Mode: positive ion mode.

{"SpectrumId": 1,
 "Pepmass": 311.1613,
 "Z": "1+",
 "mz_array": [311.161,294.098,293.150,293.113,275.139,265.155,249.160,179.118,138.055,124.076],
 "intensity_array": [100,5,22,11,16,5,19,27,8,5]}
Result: Tentative composition C15H23N2O5+. Retention 142 s.
Fragment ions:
  124.076 C7H10NO+ loss of C8H13NO4
  138.055 C7H8NO2+ loss of C8H15NO3
  179.118 C10H15N2O+ loss of C5H8O4
  249.160 C14H21N2O2+ loss of CH2O3
  265.155 C14H21N2O3+ loss of CH2O2
  275.139 C15H19N2O3+ loss of 2 H2O
  293.150 C15H21N2O4+ loss of H2O
  311.161 C15H23N2O5+ (precursor)

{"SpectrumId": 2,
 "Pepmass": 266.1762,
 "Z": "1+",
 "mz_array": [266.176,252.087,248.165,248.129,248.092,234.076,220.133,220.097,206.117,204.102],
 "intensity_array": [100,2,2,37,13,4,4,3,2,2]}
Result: Tentative composition C15H24NO3+. Retention 142 s.

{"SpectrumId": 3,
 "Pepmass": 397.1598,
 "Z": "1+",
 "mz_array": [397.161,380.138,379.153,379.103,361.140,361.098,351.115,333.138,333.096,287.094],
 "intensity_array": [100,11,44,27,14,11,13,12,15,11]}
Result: Probably not a sample metabolite as such: calcium adduct ion, CaC18H31NO4S+. Retention 142 s.

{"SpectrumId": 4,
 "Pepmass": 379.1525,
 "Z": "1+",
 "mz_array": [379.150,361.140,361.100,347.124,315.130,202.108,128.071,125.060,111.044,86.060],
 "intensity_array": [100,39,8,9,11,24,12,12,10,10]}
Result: By mass alone: 128.071 C6H10NO2+, 125.060 C7H9O2+, 111.044 C6H7O2+, 86.060 C4H8NO+. Retention 143 s.

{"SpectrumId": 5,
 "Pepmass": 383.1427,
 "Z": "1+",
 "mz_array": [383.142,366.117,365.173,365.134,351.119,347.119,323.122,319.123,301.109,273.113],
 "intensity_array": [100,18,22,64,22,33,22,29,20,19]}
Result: Mass differences fit NH3 to 366.117, C2H4O2 to 323.122. Retention 144 s.

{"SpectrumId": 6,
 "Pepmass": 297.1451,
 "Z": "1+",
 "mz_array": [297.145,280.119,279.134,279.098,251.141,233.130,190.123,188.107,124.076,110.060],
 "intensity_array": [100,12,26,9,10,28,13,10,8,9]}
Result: Ion formula C14H21N2O5+; adduct and structure open. Retention 144 s.
Fragment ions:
  110.060 C6H8NO+ loss of C8H13NO4
  124.076 C7H10NO+ loss of C7H11NO4
  188.107 C12H14NO+ loss of C2H7NO4
  190.123 C12H16NO+ loss of C2H5NO4
  279.134 C14H19N2O4+ loss of H2O
  280.119 C14H18NO5+ loss of NH3
  297.145 C14H21N2O5+ (precursor)

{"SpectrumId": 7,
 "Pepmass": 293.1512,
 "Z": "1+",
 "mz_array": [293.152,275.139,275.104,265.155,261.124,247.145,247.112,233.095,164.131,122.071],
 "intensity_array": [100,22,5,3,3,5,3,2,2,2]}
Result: Mass differences fit CH4O to 261.124, CH2O2 to 247.145. By mass alone: 122.071 C6H8N3+. Retention 145 s.

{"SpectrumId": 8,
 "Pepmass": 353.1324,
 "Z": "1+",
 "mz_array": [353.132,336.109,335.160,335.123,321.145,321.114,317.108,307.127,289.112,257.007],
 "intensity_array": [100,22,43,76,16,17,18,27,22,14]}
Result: Likely metal adduct ion. Retention 146 s.

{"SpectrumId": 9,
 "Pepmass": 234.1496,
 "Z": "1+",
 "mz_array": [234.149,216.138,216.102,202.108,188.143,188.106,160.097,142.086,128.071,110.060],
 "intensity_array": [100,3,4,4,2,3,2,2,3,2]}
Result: Ion formula C14H20NO2+; adduct and structure open. Retention 146 s.
Fragment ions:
  110.060 C6H8NO+ loss of C8H12O
  128.071 C6H10NO2+ loss of C8H10
  142.086 C7H12NO2+ loss of C7H8
  188.106 C12H14NO+ loss of C2H6O
  188.143 C13H18N+ loss of CH2O2
  216.138 C14H18NO+ loss of H2O
  234.149 C14H20NO2+ (precursor)

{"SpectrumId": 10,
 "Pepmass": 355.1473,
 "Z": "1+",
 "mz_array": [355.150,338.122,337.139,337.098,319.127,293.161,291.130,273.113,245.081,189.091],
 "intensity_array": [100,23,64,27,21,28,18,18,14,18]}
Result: Mass differences fit NH3 to 338.122, 2 H2O to 319.127. Retention 147 s.

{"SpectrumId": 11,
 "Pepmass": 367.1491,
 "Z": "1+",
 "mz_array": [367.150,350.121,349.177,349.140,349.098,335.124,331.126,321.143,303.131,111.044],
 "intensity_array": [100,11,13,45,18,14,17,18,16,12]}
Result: Tentative composition C17H23N2O7+. A better scan would help confirm this. Retention 147 s.
Fragment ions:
  111.044 C6H7O2+
  303.131 C13H21NO7+•
  335.124 C16H19N2O6+ loss of CH4O
  349.140 C17H21N2O6+ loss of H2O
  367.150 C17H23N2O7+ (precursor)

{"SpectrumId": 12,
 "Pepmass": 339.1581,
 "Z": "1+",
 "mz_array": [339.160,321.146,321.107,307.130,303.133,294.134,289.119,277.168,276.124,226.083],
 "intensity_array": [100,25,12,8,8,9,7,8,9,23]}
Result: No annotation. Retention 147 s.

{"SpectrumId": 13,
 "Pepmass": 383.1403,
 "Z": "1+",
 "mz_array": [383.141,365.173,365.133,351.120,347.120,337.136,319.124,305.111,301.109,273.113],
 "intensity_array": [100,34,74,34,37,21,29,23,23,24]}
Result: Probably not a sample metabolite as such: calcium adduct ion, CaC12H29N3O6S+. A better scan would help confirm this. Retention 148 s.

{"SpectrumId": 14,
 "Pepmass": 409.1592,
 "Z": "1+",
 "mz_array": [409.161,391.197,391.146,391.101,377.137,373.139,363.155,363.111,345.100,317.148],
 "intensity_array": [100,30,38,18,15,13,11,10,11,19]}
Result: Mass differences fit 2 H2O to 373.139, CH2O2 to 363.155. Retention 148 s.

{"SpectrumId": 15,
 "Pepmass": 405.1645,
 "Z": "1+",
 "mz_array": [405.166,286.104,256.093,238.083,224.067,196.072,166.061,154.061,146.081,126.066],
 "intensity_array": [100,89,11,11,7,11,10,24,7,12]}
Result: By mass alone: 154.061 C6H8N3O2+, 146.081 C6H12NO3+, 126.066 C5H8N3O+. Retention 149 s.

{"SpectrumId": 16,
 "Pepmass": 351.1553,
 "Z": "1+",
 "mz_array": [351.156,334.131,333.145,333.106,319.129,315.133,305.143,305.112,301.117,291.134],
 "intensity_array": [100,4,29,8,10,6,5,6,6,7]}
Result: Tentative composition C17H23N2O6+. Retention 149 s.
Fragment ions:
  291.134 C15H19N2O4+ loss of C2H4O2
  301.117 C16H17N2O4+ loss of CH6O2
  305.112 C15H17N2O5+ loss of C2H6O
  315.133 C17H19N2O4+ loss of 2 H2O
  319.129 C16H19N2O5+ loss of CH4O
  333.145 C17H21N2O5+ loss of H2O
  351.156 C17H23N2O6+ (precursor)

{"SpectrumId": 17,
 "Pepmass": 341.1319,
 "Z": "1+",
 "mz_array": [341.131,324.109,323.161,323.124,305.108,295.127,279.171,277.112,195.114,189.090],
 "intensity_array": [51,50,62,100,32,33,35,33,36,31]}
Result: Likely metal adduct ion. Retention 149 s.

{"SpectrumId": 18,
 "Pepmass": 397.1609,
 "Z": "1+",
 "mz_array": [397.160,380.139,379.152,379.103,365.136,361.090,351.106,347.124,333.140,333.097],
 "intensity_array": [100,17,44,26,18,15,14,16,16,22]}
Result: Probably not a sample metabolite as such: calcium adduct ion, CaC18H31NO4S+. Retention 150 s.

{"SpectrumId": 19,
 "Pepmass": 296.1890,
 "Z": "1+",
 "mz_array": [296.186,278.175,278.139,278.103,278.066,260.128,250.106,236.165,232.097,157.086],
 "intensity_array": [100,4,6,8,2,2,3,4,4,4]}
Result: Not annotated. Retention 152 s.

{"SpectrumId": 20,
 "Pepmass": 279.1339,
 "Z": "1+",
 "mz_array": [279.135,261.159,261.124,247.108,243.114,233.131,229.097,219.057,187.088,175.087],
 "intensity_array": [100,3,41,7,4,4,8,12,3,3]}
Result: Tentative composition C14H19N2O4+. A better scan would help confirm this. Retention 152 s.
Fragment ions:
  175.087 C10H11N2O+ loss of C4H8O3
  229.097 C13H13N2O2+ loss of CH6O2
  247.108 C13H15N2O3+ loss of CH4O
  261.124 C14H17N2O3+ loss of H2O
  279.135 C14H19N2O4+ (precursor)

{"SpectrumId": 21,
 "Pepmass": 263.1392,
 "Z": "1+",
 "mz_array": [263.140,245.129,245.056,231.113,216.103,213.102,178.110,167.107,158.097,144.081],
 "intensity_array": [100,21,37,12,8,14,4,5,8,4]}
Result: Ion formula C14H19N2O3+; adduct and structure open. Retention 152 s.
Fragment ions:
  144.081 C10H10N+ loss of C4H9NO3
  158.097 C11H12N+ loss of C3H7NO3
  167.107 C10H15O2+ loss of C4H4N2O
  178.110 C10H14N2O+•
  213.102 C13H13N2O+ loss of CH6O2
  216.103 C13H14NO2+ loss of CH5NO
  231.113 C13H15N2O2+ loss of CH4O
  245.129 C14H17N2O2+ loss of H2O
  263.140 C14H19N2O3+ (precursor)

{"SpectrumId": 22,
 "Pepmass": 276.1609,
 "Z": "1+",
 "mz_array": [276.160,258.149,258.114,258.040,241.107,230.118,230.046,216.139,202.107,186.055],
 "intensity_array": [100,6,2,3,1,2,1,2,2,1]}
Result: C16H22NO3+; most likely C16H21NO3 as [M+H]+. No structure assigned. Retention 153 s.
Fragment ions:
  216.139 C14H18NO+ loss of C2H4O2
  230.118 C14H16NO2+ loss of C2H6O
  258.149 C16H20NO2+ loss of H2O
  276.160 C16H22NO3+ (precursor)

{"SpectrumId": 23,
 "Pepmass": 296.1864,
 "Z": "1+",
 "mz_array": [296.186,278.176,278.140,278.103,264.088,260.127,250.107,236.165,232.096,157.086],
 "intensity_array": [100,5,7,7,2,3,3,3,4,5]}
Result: Tentative composition C16H26NO4+. Retention 153 s.

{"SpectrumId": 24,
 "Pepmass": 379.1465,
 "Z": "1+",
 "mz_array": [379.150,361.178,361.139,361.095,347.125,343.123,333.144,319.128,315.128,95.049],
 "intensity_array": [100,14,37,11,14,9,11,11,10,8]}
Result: By mass alone: 95.049 C6H7O+. Retention 153 s.

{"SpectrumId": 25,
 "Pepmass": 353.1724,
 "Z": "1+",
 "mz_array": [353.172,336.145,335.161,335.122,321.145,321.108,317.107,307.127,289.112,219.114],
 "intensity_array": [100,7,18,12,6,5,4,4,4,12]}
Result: Mass differences fit NH3 to 336.145, H2O to 335.161. Retention 154 s.

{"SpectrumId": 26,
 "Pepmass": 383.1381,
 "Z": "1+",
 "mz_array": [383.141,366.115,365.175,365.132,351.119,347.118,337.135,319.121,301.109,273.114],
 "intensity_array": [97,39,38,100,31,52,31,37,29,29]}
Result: Probably not a sample metabolite as such: calcium adduct ion, CaC12H29N3O6S+. A better scan would help confirm this. Retention 154 s.

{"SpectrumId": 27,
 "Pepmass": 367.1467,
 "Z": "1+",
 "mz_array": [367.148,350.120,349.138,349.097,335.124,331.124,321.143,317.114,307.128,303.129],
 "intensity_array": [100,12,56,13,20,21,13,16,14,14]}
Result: Mass differences fit NH3 to 350.120. Retention 154 s.

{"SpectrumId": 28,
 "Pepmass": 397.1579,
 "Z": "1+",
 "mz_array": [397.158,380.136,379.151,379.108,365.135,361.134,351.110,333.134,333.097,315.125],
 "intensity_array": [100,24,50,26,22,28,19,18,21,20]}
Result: Probably not a sample metabolite as such: calcium adduct ion, CaC18H31NO4S+. Retention 154 s.

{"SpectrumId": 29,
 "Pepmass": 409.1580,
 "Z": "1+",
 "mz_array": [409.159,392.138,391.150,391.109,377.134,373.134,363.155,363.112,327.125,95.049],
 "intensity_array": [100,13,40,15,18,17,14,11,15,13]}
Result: Candidate ion formulas, none certain: C20H26FN2O4S+ 0.73. The first would be C20H25FN2O4S as [M+H]+. Under C20H26FN2O4S+: fragments: 391.150 C20H24FN2O3S+, 377.134 C19H22FN2O3S+, 363.155 C19H24FN2O2S+. Retention 156 s.

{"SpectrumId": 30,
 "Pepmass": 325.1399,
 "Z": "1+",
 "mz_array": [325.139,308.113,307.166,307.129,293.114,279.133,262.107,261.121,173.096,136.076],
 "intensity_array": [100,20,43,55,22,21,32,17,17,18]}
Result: Tentative composition C15H21N2O6+. A better scan would help confirm this. Retention 156 s.
Fragment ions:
  136.076 C8H10NO+ loss of C7H11NO5
  173.096 C12H13O+ loss of C3H8N2O5
  262.107 C14H16NO4+ loss of CH5NO2
  279.133 C14H19N2O4+ loss of CH2O2
  293.114 C14H17N2O5+ loss of CH4O
  307.129 C15H19N2O5+ loss of H2O
  308.113 C15H18NO6+ loss of NH3
  325.139 C15H21N2O6+ (precursor)

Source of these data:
Source given for the study: environmental samples
Mass spectrometer: Q Exactive
Study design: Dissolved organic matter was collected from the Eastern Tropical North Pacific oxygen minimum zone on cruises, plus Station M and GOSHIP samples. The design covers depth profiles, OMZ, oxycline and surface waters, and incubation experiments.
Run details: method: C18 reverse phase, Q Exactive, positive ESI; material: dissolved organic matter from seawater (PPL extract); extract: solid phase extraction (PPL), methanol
Project: Lab ETNP 2017 and 2018
